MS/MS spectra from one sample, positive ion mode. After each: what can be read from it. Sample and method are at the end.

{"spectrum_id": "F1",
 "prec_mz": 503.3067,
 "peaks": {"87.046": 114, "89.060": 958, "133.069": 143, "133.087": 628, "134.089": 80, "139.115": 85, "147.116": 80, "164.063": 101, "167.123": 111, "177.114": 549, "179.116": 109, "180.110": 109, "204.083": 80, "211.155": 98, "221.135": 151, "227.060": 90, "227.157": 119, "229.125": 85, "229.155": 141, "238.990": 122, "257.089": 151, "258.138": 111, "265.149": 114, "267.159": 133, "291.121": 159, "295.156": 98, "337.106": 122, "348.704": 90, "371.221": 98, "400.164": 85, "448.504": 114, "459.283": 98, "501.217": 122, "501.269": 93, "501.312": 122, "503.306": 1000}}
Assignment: [M+H]+ of C22H46O12, probably undecaethylene glycol, OCCOCCOCCOCCOCCOCCOCCOCCOCCOCCOCCO. Observed at 2.6 min.

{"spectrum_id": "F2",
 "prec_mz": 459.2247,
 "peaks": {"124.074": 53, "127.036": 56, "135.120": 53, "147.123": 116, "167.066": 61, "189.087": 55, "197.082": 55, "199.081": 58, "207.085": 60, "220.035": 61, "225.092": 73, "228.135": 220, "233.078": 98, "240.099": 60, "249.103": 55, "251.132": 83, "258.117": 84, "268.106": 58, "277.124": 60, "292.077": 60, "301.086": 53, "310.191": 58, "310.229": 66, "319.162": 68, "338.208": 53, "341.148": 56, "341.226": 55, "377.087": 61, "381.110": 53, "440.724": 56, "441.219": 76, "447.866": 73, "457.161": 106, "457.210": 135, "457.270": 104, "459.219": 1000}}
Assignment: Losses from the precursor: C12H20O10 to 135.120. Observed at 2.6 min.

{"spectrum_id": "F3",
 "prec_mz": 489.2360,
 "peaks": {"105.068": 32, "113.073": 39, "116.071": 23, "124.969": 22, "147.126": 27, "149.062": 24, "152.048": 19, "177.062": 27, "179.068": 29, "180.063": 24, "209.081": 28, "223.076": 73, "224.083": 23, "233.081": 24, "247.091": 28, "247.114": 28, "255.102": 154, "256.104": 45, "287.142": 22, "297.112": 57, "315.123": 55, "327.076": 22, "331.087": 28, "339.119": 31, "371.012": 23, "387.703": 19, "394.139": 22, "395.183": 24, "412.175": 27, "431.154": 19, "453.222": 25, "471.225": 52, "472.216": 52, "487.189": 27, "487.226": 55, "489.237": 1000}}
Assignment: Losses from the precursor: H2O to 471.225. By mass alone: 116.071 C5H10NO2+. Observed at 2.7 min.

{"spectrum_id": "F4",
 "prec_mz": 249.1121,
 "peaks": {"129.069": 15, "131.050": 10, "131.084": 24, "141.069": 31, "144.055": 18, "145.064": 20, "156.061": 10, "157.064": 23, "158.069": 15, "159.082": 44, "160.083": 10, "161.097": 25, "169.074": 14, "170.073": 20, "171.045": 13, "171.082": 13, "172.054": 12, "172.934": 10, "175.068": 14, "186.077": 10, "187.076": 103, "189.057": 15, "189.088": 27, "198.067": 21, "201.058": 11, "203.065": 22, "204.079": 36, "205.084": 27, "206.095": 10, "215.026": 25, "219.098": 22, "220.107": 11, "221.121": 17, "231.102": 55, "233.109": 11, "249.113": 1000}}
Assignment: Ion formula C14H17O4+; adduct and structure open. This scan alone may not settle the call. Observed at 2.7 min.

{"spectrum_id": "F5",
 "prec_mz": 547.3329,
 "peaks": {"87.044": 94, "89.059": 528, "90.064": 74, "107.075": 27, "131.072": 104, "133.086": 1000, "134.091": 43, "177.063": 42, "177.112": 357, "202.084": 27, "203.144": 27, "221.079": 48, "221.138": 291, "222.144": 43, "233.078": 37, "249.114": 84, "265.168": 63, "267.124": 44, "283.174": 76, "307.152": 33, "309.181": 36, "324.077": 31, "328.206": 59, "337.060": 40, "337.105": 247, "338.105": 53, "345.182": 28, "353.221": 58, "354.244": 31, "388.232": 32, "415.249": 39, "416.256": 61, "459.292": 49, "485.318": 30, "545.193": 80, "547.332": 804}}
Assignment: [M+H]+ of C24H50O13, probably dodecaethylene glycol, OCCOCCOCCOCCOCCOCCOCCOCCOCCOCCOCCOCCO. This scan alone may not settle the call. (p = 0.74). Observed at 2.7 min.
Possible structures for C24H50O13 [M+H]+ (probability): dodecaethylene glycol, OCCOCCOCCOCCOCCOCCOCCOCCOCCOCCOCCOCCO: 0.74; OCCOCCOCCOCCOCCOCCCCOCCOCCOCCOCCOCCOO: 0.09; COC(COCCOCCOCCOCCOCCOCCOCCOCCOCCOCCO)OC: 0.04; something else: 0.13
Peaks: 547.332 C24H51O13+ precursor; 267.124 C14H19O5+; 221.138 C10H21O5+ (piece *CCOCCOCCOCCOCCO); 177.112 C8H17O4+ (piece *CCOCCOCCOCCO); 133.086 C6H13O3+ (piece *CCOCCOCCO); 89.059 C4H9O2+ (piece *CCOCCO); 87.044 C4H7O2+

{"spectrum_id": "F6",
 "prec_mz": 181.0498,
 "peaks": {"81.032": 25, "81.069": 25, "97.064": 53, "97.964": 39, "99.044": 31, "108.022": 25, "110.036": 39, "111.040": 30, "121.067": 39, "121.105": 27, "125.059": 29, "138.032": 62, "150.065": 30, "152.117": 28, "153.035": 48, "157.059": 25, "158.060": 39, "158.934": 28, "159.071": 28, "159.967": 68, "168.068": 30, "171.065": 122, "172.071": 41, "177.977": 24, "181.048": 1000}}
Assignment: Best ion formula, uncertain: C9H9O4+. Observed at 2.7 min.

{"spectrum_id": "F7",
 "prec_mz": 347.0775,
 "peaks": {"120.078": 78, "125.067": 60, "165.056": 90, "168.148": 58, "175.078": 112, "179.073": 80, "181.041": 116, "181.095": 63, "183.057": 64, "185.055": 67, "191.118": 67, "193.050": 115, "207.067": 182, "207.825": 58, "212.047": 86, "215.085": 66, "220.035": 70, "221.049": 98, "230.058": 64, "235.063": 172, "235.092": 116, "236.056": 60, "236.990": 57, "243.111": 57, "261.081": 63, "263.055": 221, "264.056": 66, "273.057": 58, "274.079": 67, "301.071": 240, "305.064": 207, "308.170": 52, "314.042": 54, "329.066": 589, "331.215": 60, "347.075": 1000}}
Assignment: Best ion formula, uncertain: C17H15O8+. This scan alone may not settle the call. Observed at 2.7 min.

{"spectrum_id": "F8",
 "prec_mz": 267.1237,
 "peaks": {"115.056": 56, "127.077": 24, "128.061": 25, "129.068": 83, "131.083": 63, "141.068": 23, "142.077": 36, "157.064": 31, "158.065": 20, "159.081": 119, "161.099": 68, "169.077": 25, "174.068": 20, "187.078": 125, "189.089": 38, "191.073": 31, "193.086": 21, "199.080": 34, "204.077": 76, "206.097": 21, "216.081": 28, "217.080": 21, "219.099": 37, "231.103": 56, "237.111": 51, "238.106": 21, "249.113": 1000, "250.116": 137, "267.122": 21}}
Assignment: C14H19O5+; most likely C14H18O5 as [M+H]+. No structure assigned. This scan alone may not settle the call. (p = 0.91). Observed at 2.7 min.
Peaks: 267.122 C14H19O5+ precursor; 249.113 C14H17O4+ (H2O lost); 237.111 C13H17O4+ (CH2O lost); 159.081 C11H11O+

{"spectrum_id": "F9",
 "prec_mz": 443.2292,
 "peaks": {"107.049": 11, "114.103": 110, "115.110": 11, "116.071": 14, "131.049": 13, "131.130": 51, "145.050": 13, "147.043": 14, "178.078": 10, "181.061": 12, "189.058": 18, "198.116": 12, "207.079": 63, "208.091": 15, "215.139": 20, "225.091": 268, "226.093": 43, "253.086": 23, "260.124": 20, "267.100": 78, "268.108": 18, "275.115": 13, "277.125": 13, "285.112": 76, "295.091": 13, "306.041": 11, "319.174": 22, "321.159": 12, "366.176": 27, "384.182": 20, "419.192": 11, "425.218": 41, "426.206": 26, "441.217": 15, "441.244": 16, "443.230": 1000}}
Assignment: C23H31N4O5+; most likely C23H30N4O5 as [M+H]+. No structure assigned. This scan alone may not settle the call. (p = 0.85). Observed at 2.8 min.
Peaks: 443.230 C23H31N4O5+ precursor; 425.218 C23H29N4O4+ (H2O lost); 384.182 C22H26NO5+ (CH5N3 lost); 321.159 C20H21N2O2+; 285.112 C17H17O4+; 275.115 C13H15N4O3+; 268.108 C15H14N3O2+; 260.124 C10H18N3O5+; 253.086 C16H13O3+; 225.091 C15H13O2+; 215.139 C10H19N2O3+; 181.061 C8H9N2O3+; 131.130 C5H15N4+; 131.049 C9H7O+; 116.071 C5H10NO2+; 114.103 C5H12N3+; 107.049 C7H7O+

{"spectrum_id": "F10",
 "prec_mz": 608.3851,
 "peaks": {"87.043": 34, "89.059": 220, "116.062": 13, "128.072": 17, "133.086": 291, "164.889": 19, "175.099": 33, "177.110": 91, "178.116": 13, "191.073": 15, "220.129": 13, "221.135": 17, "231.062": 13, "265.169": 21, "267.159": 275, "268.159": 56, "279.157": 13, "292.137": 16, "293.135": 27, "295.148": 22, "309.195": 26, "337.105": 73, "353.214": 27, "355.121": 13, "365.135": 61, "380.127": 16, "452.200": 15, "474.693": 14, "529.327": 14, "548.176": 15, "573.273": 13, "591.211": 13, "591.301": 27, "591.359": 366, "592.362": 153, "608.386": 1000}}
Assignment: [M+NH4]+ of C26H54O14; best candidate, uncertain: HO-PEG13-OH, OCCOCCOCCOCCOCCOCCOCCOCCOCCOCCOCCOCCOCCO. Likely class: Organooxygen compounds. (p = 0.69). Observed at 2.8 min.
Possible structures for C26H54O14 [M+NH4]+ (probability): HO-PEG13-OH, OCCOCCOCCOCCOCCOCCOCCOCCOCCOCCOCCOCCOCCO: 0.69; something else: 0.31
Peaks: 608.386 C26H58NO14+ precursor; 591.359 C26H55O14+ (NH3 lost); 295.148 C23H19+; 267.159 C15H23O4+; 133.086 C6H13O3+; 89.059 C4H9O2+; 87.043 C4H7O2+

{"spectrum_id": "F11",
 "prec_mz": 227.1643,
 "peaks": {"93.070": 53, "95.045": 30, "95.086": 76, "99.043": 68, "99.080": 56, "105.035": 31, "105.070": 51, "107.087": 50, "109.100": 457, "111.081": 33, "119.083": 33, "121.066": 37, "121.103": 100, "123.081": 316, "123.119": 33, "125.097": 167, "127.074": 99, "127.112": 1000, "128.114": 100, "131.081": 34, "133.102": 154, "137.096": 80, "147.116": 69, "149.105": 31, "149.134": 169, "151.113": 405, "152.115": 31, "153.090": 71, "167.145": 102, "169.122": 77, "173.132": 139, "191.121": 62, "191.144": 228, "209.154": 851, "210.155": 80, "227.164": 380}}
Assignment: C13H23O3+; most likely C13H22O3 as [M+H]+. No structure assigned. This scan alone may not settle the call. (p = 0.90). Observed at 2.8 min.
Peaks: 227.164 C13H23O3+ precursor; 209.154 C13H21O2+ (H2O lost); 173.132 C13H17+ (3 H2O lost); 169.122 C10H17O2+ (C3H6O lost); 137.096 C9H13O+ (C4H10O2 lost); 127.112 C8H15O+; 125.097 C8H13O+; 123.081 C8H11O+; 109.100 C8H13+; 105.070 C8H9+; 99.080 C6H11O+; 95.086 C7H11+; 93.070 C7H9+

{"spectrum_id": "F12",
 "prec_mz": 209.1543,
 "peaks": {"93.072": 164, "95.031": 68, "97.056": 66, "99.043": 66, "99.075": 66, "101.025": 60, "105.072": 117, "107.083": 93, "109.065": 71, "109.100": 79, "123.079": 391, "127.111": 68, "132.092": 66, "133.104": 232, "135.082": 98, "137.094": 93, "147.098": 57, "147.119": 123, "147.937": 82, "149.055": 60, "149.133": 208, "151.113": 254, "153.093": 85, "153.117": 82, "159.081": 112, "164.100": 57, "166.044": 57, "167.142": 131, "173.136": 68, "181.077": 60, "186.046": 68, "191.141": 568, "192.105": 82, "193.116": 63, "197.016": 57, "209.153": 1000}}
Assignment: Best ion formula, uncertain: C13H21O2+. Observed at 2.8 min.

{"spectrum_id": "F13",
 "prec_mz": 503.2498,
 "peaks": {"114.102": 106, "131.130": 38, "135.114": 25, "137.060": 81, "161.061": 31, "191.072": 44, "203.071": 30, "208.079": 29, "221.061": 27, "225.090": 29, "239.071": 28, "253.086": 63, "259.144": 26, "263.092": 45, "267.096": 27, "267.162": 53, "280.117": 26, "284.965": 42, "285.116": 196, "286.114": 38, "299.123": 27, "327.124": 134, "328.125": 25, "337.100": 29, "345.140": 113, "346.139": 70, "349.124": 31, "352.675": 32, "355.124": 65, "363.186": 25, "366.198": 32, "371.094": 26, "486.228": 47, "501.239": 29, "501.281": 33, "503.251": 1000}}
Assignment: Best ion formula, uncertain: C25H35N4O7+. This scan alone may not settle the call. (p = 0.72). Observed at 2.8 min.
Peaks: 503.251 C25H35N4O7+ precursor; 363.186 C14H27N4O7+; 355.124 C14H19N4O7+; 346.139 C17H20N3O5+; 345.140 C13H21N4O7+; 327.124 C19H19O5+; 299.123 C13H19N2O6+; 280.117 C12H16N4O4+•; 267.162 C18H21NO+•; 267.096 C12H15N2O5+; 259.144 C15H19N2O2+; 253.086 C16H13O3+; 239.071 C15H11O3+; 225.090 C15H13O2+; 203.071 C12H11O3+; 137.060 C8H9O2+; 135.114 C5H15N2O2+; 131.130 C5H15N4+; 114.102 C5H12N3+

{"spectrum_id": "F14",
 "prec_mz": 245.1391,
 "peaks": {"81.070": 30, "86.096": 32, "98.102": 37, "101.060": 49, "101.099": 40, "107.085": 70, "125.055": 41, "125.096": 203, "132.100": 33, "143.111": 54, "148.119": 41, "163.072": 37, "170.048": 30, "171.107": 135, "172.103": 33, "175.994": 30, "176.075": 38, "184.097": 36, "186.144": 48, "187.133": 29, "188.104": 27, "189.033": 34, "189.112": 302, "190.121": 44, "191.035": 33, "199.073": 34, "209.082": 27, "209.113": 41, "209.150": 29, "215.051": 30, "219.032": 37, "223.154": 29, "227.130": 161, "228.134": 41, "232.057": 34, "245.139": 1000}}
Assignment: By mass alone: 107.085 C8H11+, 86.096 C5H12N+, 81.070 C6H9+. Observed at 2.8 min.

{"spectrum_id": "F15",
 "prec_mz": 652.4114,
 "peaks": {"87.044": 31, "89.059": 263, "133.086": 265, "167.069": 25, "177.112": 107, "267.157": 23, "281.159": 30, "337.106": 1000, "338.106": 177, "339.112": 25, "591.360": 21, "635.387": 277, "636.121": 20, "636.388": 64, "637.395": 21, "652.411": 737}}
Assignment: Ion formula C28H62NO15+; adduct and structure open. Observed at 2.9 min.

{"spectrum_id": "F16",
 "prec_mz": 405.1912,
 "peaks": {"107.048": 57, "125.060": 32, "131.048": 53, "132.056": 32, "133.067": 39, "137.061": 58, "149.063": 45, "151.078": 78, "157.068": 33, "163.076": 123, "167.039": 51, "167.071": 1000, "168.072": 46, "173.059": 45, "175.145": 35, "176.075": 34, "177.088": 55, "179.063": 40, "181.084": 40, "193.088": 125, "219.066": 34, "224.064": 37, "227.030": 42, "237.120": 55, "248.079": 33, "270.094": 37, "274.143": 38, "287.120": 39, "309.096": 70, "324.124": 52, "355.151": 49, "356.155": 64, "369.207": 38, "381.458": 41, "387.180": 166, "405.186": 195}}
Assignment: C22H29O7+; most likely C22H28O7 as [M+H]+. No structure assigned. (p = 0.81). Observed at 2.9 min.
Peaks: 405.186 C22H29O7+ precursor; 387.180 C22H27O6+ (H2O lost); 309.096 C15H17O7+ (C7H12 lost); 173.059 C11H9O2+; 167.071 C9H11O3+; 163.076 C10H11O2+

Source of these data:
Sample origin: Homo sapiens
Mass spectrometer: maXis
Preparation in this study: Fecal extraction by standard SOP; Dionex UHPLC with Kinetex C18 column (50x2.1 mm), water/acetonitrile with 0.1% formic acid gradient, 13 min; Bruker maXis Impact HD qTOF, m/z 80-2000, data-dependent MS/MS.
Run details: material: feces
Data set: Danone fermentation study
